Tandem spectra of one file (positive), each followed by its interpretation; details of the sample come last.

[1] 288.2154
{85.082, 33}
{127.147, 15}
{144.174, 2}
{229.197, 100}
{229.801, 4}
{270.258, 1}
Ion formula probably C15H30NO4+. A better scan would help confirm this. Much of the strong signal is not assigned to this ion. Observed at 10.5 min.

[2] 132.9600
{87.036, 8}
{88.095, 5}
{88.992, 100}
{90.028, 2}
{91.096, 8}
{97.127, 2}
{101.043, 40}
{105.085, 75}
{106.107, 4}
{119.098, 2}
Reads as inorganic or metal-containing ion. A better scan would help confirm this. Observed at 10.5 min.

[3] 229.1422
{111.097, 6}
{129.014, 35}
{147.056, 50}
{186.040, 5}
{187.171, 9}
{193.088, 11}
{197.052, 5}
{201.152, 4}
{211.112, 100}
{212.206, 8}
Ion formula C12H21O4+; adduct and structure open. A better scan would help confirm this. Much of the strong signal is not assigned to this ion. Observed at 10.5 min.

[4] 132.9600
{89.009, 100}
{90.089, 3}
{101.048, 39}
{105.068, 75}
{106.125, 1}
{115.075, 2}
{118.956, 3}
Reads as inorganic or metal-containing ion. A better scan would help confirm this. Observed at 10.5 min.

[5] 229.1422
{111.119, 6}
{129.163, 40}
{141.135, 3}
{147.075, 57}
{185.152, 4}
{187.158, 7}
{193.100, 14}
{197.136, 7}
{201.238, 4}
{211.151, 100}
Ion formula probably C12H21O4+. A better scan would help confirm this. Much of the strong signal is not assigned to this ion. Observed at 10.5 min.

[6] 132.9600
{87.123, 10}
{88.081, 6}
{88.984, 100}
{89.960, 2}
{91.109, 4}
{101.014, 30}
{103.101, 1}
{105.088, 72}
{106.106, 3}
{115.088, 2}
Reads as inorganic or metal-containing ion. A better scan would help confirm this. Observed at 10.5 min.

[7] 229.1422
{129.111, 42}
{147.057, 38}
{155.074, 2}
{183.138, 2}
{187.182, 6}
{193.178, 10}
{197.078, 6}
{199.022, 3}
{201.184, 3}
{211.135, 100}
C12H21O4+; most likely C12H20O4 as [M+H]+. No structure assigned. Observed at 10.5 min.

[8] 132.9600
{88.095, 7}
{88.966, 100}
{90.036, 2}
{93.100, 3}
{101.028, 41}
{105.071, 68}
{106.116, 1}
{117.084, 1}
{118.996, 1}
Reads as inorganic or metal-containing ion. A better scan would help confirm this. Observed at 10.5 min.

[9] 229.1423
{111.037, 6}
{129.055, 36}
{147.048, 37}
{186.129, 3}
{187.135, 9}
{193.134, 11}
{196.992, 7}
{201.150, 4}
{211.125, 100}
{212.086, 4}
Ion formula probably C12H21O4+. A better scan would help confirm this. Much of the strong signal is not assigned to this ion. Observed at 10.5 min.

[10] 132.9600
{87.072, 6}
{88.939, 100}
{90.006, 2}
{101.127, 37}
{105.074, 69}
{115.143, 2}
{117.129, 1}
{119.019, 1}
Reads as inorganic or metal-containing ion. A better scan would help confirm this. Observed at 10.6 min.

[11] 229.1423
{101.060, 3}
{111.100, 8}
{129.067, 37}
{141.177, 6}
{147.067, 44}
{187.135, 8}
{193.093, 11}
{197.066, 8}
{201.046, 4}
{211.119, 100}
Ion formula probably C12H21O4+. A better scan would help confirm this. Much of the strong signal is not assigned to this ion. Observed at 10.6 min.

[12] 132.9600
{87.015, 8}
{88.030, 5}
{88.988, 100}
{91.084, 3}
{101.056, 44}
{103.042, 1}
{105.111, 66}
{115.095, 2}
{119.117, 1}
Reads as inorganic or metal-containing ion. A better scan would help confirm this. Observed at 10.6 min.

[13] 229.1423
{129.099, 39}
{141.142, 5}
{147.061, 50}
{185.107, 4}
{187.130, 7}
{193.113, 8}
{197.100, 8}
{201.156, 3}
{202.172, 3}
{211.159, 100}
Ion formula C12H21O4+; adduct and structure open. A better scan would help confirm this. Much of the strong signal is not assigned to this ion. Observed at 10.6 min.

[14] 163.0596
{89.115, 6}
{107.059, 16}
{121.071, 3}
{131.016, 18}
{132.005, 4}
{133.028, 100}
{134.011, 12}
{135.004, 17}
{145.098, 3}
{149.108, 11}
Ion formula probably C6H11O5+. A better scan would help confirm this. Much of the strong signal is not assigned to this ion. Observed at 10.6 min.

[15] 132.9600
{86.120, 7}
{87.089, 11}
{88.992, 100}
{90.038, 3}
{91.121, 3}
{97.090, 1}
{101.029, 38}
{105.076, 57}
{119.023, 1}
Reads as inorganic or metal-containing ion. A better scan would help confirm this. Observed at 10.6 min.

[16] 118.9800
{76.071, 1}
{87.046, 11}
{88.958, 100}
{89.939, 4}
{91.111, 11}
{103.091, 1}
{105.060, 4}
Reads as inorganic or metal-containing ion. A better scan would help confirm this. Observed at 10.6 min.

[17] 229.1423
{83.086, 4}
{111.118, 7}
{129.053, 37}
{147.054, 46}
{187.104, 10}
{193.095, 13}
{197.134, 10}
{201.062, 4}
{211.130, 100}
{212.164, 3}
Ion formula C12H21O4+; adduct and structure open. A better scan would help confirm this. Observed at 10.6 min.

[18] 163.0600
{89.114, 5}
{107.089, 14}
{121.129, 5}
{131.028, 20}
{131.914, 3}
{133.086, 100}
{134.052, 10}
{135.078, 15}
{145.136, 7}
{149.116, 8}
Ion formula probably C6H11O5+. A better scan would help confirm this. Much of the strong signal is not assigned to this ion. Observed at 10.6 min.

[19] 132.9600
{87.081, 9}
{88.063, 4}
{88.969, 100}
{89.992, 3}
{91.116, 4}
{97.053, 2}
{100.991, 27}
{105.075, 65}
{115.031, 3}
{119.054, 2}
Reads as inorganic or metal-containing ion. A better scan would help confirm this. Observed at 10.6 min.

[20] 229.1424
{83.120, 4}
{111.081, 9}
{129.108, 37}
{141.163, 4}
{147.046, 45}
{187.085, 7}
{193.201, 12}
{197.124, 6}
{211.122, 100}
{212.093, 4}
Ion formula probably C12H21O4+. A better scan would help confirm this. Much of the strong signal is not assigned to this ion. Observed at 10.6 min.

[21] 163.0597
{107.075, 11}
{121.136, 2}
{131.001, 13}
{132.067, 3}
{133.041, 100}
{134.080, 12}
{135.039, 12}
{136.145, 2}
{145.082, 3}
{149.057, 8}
Ion formula probably C6H11O5+. A better scan would help confirm this. Much of the strong signal is not assigned to this ion. Observed at 10.6 min.

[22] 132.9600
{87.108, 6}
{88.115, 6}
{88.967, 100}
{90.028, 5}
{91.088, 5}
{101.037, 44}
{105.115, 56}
Reads as inorganic or metal-containing ion. A better scan would help confirm this. Observed at 10.6 min.

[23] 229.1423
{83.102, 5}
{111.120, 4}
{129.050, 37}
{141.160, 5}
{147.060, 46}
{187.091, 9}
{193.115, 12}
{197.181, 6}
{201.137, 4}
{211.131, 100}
C12H21O4+; most likely C12H20O4 as [M+H]+. No structure assigned. Observed at 10.6 min.
Peak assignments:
211.131 C12H19O3+ (H2O lost)

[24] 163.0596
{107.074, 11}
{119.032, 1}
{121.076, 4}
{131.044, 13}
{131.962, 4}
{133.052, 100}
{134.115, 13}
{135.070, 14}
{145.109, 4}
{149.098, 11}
Ion formula probably C6H11O5+. A better scan would help confirm this. Observed at 10.6 min.

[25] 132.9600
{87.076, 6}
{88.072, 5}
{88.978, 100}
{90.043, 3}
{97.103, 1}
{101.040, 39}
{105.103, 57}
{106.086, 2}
Reads as inorganic or metal-containing ion. A better scan would help confirm this. Observed at 10.6 min.

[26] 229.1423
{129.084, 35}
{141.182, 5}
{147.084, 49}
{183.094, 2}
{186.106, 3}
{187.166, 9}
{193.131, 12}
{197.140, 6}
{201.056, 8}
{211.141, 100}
Ion formula probably C12H21O4+. Much of the strong signal is not assigned to this ion. Observed at 10.6 min.

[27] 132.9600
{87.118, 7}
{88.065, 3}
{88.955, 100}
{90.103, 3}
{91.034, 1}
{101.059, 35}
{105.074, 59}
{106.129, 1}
Reads as inorganic or metal-containing ion. A better scan would help confirm this. Observed at 10.6 min.

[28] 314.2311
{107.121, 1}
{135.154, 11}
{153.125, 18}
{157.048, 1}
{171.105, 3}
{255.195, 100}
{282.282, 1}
Ion formula probably C17H32NO4+. A better scan would help confirm this. Observed at 10.6 min.
Peak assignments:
255.195 C15H27O3+ (C2H5NO lost)

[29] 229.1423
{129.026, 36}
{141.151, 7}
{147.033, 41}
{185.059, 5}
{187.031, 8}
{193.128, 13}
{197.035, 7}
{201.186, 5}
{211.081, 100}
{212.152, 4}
Ion formula probably C12H21O4+. A better scan would help confirm this. Much of the strong signal is not assigned to this ion. Observed at 10.7 min.

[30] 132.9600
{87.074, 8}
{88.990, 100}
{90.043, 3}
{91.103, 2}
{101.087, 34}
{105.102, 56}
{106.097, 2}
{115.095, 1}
Reads as inorganic or metal-containing ion. A better scan would help confirm this. Observed at 10.7 min.

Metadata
Sample origin: Homo sapiens
Acquired on: LTQ Orbitrap Velos (Thermo Scientific)
Study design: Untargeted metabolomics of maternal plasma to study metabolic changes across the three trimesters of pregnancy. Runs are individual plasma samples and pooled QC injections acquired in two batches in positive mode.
Material: maternal plasma
Dataset: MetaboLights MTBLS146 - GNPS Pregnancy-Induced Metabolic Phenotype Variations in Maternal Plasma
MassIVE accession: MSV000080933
